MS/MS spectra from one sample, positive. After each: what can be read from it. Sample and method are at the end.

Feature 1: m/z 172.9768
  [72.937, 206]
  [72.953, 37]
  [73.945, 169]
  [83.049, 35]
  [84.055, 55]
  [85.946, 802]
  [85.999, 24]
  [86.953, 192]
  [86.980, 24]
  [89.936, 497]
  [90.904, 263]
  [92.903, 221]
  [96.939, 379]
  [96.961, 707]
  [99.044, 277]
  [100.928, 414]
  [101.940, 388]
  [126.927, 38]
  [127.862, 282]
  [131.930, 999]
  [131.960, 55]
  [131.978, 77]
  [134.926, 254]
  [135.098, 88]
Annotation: Reads as inorganic or metal-containing ion. RT = 451 s

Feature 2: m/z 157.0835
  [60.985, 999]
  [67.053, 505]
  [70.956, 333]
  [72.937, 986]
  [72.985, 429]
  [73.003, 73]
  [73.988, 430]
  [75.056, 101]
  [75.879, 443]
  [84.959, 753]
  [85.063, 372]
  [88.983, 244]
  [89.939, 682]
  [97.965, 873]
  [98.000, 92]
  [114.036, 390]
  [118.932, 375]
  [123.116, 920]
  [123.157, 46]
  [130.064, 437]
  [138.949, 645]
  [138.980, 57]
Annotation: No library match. No formula scored well. RT = 451 s

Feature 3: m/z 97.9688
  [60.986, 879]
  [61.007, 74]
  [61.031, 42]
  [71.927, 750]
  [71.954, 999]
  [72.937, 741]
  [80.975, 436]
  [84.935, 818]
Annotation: Reads as inorganic or metal-containing ion. RT = 453 s

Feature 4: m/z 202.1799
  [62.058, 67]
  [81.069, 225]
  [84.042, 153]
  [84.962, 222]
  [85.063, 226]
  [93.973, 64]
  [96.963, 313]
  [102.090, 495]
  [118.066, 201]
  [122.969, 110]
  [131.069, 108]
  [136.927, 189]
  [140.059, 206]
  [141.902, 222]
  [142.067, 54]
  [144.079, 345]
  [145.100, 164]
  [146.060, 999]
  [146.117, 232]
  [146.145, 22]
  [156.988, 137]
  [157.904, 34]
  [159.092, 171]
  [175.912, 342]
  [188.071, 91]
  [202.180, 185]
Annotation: Tentative composition C11H24NO2+. Some main peaks are unassigned, so the spectrum may be mixed. RT = 459 s

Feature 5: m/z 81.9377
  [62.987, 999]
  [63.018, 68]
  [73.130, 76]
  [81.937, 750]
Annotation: Reads as inorganic or metal-containing ion. This scan alone may not settle the call. RT = 459 s

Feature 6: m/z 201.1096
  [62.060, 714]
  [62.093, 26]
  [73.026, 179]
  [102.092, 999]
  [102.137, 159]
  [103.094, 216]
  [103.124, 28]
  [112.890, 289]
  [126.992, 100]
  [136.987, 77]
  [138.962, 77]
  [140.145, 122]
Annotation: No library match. No formula scored well. Fragments with one fitting formula: 62.060 C2H8NO+. RT = 459 s

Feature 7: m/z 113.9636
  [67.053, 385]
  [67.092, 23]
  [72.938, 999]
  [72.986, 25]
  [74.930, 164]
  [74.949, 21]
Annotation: Reads as inorganic or metal-containing ion. RT = 462 s

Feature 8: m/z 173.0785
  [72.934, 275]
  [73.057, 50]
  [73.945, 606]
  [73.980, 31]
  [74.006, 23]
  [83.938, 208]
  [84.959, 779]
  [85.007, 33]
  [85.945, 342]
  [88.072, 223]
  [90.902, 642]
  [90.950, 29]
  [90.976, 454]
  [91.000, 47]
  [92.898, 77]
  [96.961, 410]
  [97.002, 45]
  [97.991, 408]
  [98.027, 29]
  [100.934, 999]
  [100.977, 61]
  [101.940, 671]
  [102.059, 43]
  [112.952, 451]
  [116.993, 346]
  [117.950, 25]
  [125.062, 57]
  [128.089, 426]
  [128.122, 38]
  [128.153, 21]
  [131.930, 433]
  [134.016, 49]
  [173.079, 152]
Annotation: Reads as inorganic or metal-containing ion. This scan alone may not settle the call. RT = 464 s

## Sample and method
Source: Homo sapiens
Acquired on: 6540 Q-TOF LC/MS
Run details: treatment: anti-CD3/CD28 antibodies; time: 16 h; material: MAIT cells (CD161+ TCR Va7.2+), intracellular extract
Title: Metabolomics Workbench ST001653 - GNPS Mucosal-Associated-Invariant-T (MAIT) cells stimulated with IL-12/IL-12, anti-CD3/CD28 or both for 16 hours
Tags: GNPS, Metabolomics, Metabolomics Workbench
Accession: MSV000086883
